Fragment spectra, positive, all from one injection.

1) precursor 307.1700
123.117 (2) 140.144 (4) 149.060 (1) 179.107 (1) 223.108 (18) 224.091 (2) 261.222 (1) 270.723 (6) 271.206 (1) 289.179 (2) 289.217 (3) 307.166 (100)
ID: Low-mass fragments fit 140.144 C9H18N+, 123.117 C9H15+. No formula scored well. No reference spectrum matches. tR 8.7 min.

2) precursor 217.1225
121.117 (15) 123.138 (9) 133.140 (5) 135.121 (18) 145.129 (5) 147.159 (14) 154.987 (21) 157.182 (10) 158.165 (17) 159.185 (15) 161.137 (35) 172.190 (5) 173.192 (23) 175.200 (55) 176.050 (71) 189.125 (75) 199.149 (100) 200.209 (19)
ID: No formula scored well. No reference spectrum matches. tR 8.7 min.

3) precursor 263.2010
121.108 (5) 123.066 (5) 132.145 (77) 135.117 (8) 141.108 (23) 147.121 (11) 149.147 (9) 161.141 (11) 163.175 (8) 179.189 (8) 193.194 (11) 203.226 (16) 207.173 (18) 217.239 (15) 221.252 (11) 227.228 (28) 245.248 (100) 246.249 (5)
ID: The ion is C17H27O2+. A better scan would help confirm this. Some main peaks are unassigned, so the spectrum may be mixed. tR 8.8 min.

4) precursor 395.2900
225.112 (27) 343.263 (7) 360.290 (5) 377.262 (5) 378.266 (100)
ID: Neutral losses: NH3 to 378.266. Formula candidates: C22H39N2O4+ 0.91. If C22H39N2O4+: main product ions: 378.266 C22H36NO4+, 225.112 C12H17O4+. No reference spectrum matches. tR 8.6 min.

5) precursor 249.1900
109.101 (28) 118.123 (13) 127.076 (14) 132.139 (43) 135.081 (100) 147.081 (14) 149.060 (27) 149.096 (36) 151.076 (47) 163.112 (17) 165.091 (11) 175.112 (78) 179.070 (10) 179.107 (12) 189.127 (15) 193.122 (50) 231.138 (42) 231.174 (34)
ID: No formula scored well. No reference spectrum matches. tR 8.9 min.

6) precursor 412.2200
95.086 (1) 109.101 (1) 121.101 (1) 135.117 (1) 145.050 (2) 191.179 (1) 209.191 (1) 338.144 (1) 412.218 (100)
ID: Low-mass fragments fit 135.117 C10H15+, 121.101 C9H13+, 109.101 C8H13+, 95.086 C7H11+. No formula scored well. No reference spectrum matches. tR 9.0 min.

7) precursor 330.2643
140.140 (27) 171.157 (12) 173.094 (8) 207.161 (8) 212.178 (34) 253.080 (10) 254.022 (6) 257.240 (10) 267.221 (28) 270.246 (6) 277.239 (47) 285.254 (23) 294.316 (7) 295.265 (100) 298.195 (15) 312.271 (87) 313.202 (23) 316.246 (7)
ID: The ion is C18H36NO4+. A better scan would help confirm this. Some main peaks are unassigned, so the spectrum may be mixed. tR 7.2 min.

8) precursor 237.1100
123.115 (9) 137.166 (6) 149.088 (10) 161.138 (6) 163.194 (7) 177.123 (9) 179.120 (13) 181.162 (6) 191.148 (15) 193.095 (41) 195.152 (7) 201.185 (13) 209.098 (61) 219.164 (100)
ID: The ion is C13H17O4+. A better scan would help confirm this. Some main peaks are unassigned, so the spectrum may be mixed. tR 8.1 min.

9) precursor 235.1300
95.049 (6)[C6H7O+] 113.060 (7)[C6H9O2+] 123.081 (5)[C8H11O+] 135.081 (4)[C9H11O+] 149.060 (16)[C9H9O2+ loss of C5H10O] 151.076 (6)[C9H11O2+ loss of C5H8O] 179.070 (36)[C10H11O3+ loss of C4H8] 189.091 (4)[C12H13O2+ loss of C2H6O] 189.128 (28)[C13H17O+ loss of CH2O2] 217.123 (100)[C14H17O2+ loss of H2O] 235.133 (96)[precursor]
ID: C14H19O3+; most likely C14H18O3 as [M+H]+. No structure assigned. tR 8.3 min.

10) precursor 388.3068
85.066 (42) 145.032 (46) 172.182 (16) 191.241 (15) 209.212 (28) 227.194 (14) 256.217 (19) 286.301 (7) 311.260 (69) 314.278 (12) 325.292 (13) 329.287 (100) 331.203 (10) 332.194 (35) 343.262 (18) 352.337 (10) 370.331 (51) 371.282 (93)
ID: Neutral losses: NH3 to 371.282. Low-mass fragments fit 172.182 C9H22N3+, 85.066 C5H9O+. No formula scored well. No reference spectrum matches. tR 9.3 min.

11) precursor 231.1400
107.049 (7)[C7H7O+] 109.065 (15)[C7H9O+] 133.065 (5)[C9H9O+ loss of C6H10O] 135.081 (26)[C9H11O+ loss of C6H8O] 147.081 (8)[C10H11O+ loss of C5H8O] 149.060 (33)[C9H9O2+ loss of C6H10] 149.096 (5)[C10H13O+ loss of C5H6O] 159.081 (5)[C11H11O+ loss of C4H8O] 161.096 (11)[C11H13O+ loss of C4H6O] 173.096 (7)[C12H13O+ loss of C3H6O] 175.076 (11)[C11H11O2+ loss of C4H8] 175.112 (18)[C12H15O+ loss of C3H4O] 189.091 (6)[C12H13O2+ loss of C3H6] 189.128 (12)[C13H17O+ loss of C2H2O] 203.070 (11) 203.107 (12)[C13H15O2+ loss of C2H4] 203.143 (16)[C14H19O+ loss of CO] 231.138 (100)[precursor]
ID: C15H19O2+; most likely C15H18O2 as [M+H]+. No structure assigned. tR 7.2 min.

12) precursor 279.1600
95.086 (18)[C7H11+] 99.081 (9)[C6H11O+] 107.086 (9)[C8H11+] 109.101 (22)[C8H13+] 119.086 (10)[C9H11+] 121.101 (18)[C9H13+] 123.081 (14)[C8H11O+] 123.117 (11)[C9H15+] 135.117 (13)[C10H15+] 137.096 (13)[C9H13O+] 149.023 (100)[C8H5O3+] 149.060 (14)[C9H9O2+] 151.112 (54)[C10H15O+] 163.112 (42)[C11H15O+] 177.127 (7)[C12H17O+] 233.190 (9) 251.048 (9) 261.184 (9)
ID: C16H23O4+; most likely C16H22O4 as [M+H]+. No structure assigned. tR 8.2 min.
Chance of each structure for C16H22O4 [M+H]+: 0.20 Dibutyl phthalate, CCCCOC(=O)c1ccccc1C(=O)OCCCC; 0.06 Octyl hydrogen phthalate, CCCCCCCCOC(=O)c1ccccc1C(=O)O; 0.74 none of these

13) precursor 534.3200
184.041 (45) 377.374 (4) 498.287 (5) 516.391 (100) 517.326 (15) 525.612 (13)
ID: The ion is C26H49NO8P+. A better scan would help confirm this. Some main peaks are unassigned, so the spectrum may be mixed. tR 8.4 min.

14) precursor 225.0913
105.034 (12)[C7H5O+] 165.070 (25)[C13H9+ loss of C2H4O2] 197.096 (100)[C14H13O+ loss of CO] 225.091 (33)[precursor]
ID: [M+H-H2O]+ of C15H14O3; best candidate, uncertain: methyl 2-hydroxy-2,2-diphenylacetate, COC(=O)C(O)(c1ccccc1)c1ccccc1. tR 9.1 min.
Chance of each structure for C15H14O3 [M+H-H2O]+: 0.69 methyl 2-hydroxy-2,2-diphenylacetate, COC(=O)C(O)(c1ccccc1)c1ccccc1; 0.31 none of these

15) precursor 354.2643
91.054 (19)[C7H7+] 93.070 (41)[C7H9+] 95.086 (18)[C7H11+] 103.075 (37)[C5H11O2+] 105.070 (29)[C8H9+] 107.086 (19)[C8H11+] 109.065 (48)[C7H9O+] 119.086 (28)[C9H11+] 121.101 (16)[C9H13+] 128.053 (30) 133.101 (16)[C10H13+] 135.117 (15)[C10H15+] 137.060 (100)[C8H9O2+] 140.144 (23)[C9H18N+] 145.101 (25)[C11H13+] 147.080 (30)[C10H11O+] 165.091 (15)[C10H13O2+] 312.290 (17)
ID: Tentative composition C20H36NO4+. tR 9.0 min.

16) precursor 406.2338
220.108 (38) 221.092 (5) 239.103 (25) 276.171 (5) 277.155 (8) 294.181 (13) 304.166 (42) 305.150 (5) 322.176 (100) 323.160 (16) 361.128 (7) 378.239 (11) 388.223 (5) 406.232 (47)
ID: Neutral losses: CO to 378.239. Formula candidates: C19H37NO6P+ 0.64; C21H32N3O5+ 0.33. If right, neutral C19H36NO6P, [M+H]+. If C19H37NO6P+: fragment formulas: 388.223 C19H35NO5P+, 378.239 C18H37NO5P+, 323.160 C14H28O6P+, 322.176 C14H29NO5P+, 305.150 C14H26O5P+, 304.166 C14H27NO4P+, 294.181 C13H29NO4P+, 277.155 C13H26O4P+, 276.171 C13H27NO3P+, 239.103 C9H20O5P+, 221.092 C9H18O4P+, 220.108 C9H19NO3P+. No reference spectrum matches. tR 7.3 min.

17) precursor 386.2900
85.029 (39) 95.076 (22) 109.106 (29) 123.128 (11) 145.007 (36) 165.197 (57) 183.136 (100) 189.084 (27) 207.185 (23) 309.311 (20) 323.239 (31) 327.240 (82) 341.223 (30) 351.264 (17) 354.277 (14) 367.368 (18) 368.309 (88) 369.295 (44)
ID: Tentative composition C21H40NO5+. tR 7.9 min.

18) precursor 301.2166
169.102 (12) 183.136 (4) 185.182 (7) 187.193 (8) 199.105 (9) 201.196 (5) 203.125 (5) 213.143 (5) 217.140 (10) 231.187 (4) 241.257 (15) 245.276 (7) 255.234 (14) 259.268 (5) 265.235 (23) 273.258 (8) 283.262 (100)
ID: The ion is C20H29O2+. A better scan would help confirm this. Some main peaks are unassigned, so the spectrum may be mixed. tR 7.2 min.

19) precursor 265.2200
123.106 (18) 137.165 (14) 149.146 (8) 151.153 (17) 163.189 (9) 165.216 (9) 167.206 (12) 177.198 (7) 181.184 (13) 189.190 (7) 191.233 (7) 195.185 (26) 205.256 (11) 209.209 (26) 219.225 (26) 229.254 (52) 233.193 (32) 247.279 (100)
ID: Neutral losses: CH4O to 233.193. No formula scored well. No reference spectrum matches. tR 8.3 min.

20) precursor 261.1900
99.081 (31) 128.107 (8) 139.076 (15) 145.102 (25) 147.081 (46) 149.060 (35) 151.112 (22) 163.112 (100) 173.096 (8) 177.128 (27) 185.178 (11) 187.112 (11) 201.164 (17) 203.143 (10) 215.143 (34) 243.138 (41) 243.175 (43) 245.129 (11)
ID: No formula scored well. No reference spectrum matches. tR 8.6 min.

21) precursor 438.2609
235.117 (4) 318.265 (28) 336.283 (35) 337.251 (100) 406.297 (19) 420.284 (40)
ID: Tentative composition C22H36N3O6+. A better scan would help confirm this. tR 9.2 min.

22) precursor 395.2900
378.266 (100)[C22H36NO4+ loss of NH3]
ID: Tentative composition C22H39N2O4+. A better scan would help confirm this. tR 7.5 min.

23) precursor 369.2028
105.070 (6)[C8H9+] 151.050 (27) 165.066 (4) 183.076 (15) 184.060 (12) 210.112 (9) 235.108 (29)[C15H16NaO+] 239.139 (7)[C15H20NaO+] 249.124 (12)[C16H18NaO+] 253.119 (19)[C15H18NaO2+] 267.134 (100)[C16H20NaO2+] 268.118 (10) 351.192 (5)[C21H28NaO3+ loss of H2O] 369.200 (18)[precursor]
ID: Tentative composition C21H30NaO4+. Another ion of the same compound would help confirm this. tR 7.1 min.

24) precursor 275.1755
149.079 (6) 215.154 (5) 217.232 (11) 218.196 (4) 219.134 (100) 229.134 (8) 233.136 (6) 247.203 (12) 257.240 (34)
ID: The ion is C16H23N2O2+. Another ion of the same compound would help confirm this. tR 7.6 min.

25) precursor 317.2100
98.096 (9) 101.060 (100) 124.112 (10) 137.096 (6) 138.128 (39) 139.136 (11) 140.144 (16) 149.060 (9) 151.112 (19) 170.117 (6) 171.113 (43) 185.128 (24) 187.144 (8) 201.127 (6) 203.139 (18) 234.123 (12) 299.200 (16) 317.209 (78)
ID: C20H29O3+; most likely C20H28O3 as [M+H]+. No structure assigned. tR 7.3 min.

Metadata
Source: Mus musculus; MERS coronavirus
Instrument: LTQ Orbitrap Velos
Sample: method: lipidomics LC-MS/MS positive mode, LTQ Orbitrap Velos, HSS T3; time: day 2; strain: C57BL/6J-hDPP4; material: lung; dose: 5x10^4 pfu; treatment: icMERS-CoV MA1 infection, 5x10^4 pfu
Study: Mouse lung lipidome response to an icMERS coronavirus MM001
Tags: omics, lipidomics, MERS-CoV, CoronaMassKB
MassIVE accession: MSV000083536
